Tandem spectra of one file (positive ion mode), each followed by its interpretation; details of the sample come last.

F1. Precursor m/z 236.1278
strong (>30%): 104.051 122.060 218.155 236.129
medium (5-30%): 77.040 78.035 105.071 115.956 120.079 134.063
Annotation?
Tentative composition C13H18NO3+. (p = 0.68). Eluted at 576 s.
Annotated peaks: 104.051: C7H6N+; 122.060: C7H8NO+; 236.129: precursor

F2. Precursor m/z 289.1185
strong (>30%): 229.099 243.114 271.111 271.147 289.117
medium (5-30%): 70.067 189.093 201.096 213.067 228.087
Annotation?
Losses from the precursor: CH2O2 to 243.114, C2H4O2 to 229.099. No formula scored well. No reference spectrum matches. Eluted at 576 s.

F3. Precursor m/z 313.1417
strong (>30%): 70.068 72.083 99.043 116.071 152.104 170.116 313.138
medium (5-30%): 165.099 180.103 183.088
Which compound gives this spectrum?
Fragments with one fitting formula: 116.071 C5H10NO2+. No formula scored well. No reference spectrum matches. Eluted at 577 s.

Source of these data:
Source given for the study: vinegar
Mass spectrometer: Agilent 5977B,  TripleTOF5600
Sample: material: commercial vinegar
Dataset: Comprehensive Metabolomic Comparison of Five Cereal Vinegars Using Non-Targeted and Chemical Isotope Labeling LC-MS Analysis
